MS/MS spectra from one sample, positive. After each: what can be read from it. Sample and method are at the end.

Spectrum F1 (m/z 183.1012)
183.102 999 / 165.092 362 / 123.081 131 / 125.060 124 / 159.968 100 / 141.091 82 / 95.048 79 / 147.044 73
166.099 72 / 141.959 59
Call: Likely formula C10H14O3 ([M+H]+, ion C10H15O3+). Confidence 0.77. Retention time: 1.8 min.
Chance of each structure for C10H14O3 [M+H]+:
  0.10 2-(2-oxopropyl)-3-propan-2-yl-2H-furan-5-one, CC(=O)CC1OC(=O)C=C1C(C)C
  0.04 3,4-dipropylfuran-2,5-dione, CCCC1=C(CCC)C(=O)OC1=O
  0.86 not listed
Assigned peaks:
  183.102: precursor
  166.099: C10H14O2+•
  165.092: C10H13O2+
  141.091: C8H13O2+
  125.060: C7H9O2+
  123.081: C8H11O+
  95.048: C6H7O+

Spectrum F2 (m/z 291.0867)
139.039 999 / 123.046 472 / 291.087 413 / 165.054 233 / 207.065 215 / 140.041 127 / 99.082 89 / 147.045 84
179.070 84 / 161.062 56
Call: Likely formula C15H14O6 ([M+H]+, ion C15H15O6+). A better scan would help confirm this. Confidence 0.71. Retention time: 1.8 min.
Chance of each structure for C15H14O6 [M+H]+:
  0.13 2-(2,3-dihydroxyphenyl)-3,4-dihydro-2H-chromene-3,5,7-triol, Oc1cc(O)c2c(c1)OC(c1cccc(O)c1O)C(O)C2
  0.07 epicatechin, Oc1cc(O)c2c(c1)OC(c1ccc(O)c(O)c1)C(O)C2
  0.03 3`,4,4`,5,7-Pentahydroxyflavan, Oc1cc(O)c2c(c1)OC(c1ccc(O)c(O)c1)CC2O
  0.77 not listed
Assigned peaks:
  291.087: precursor
  207.065: C11H11O4+
  179.070: C10H11O3+
  165.054: C9H9O3+
  139.039: C7H7O3+

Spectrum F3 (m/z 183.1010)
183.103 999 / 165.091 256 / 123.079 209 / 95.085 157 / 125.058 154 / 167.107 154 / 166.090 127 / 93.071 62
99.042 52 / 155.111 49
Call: Composition C10H15O3+; not identified further. A better scan would help confirm this. Retention time: 1.8 min.

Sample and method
Species named by the depositors: Homo sapiens
Instrument: maXis
Preparation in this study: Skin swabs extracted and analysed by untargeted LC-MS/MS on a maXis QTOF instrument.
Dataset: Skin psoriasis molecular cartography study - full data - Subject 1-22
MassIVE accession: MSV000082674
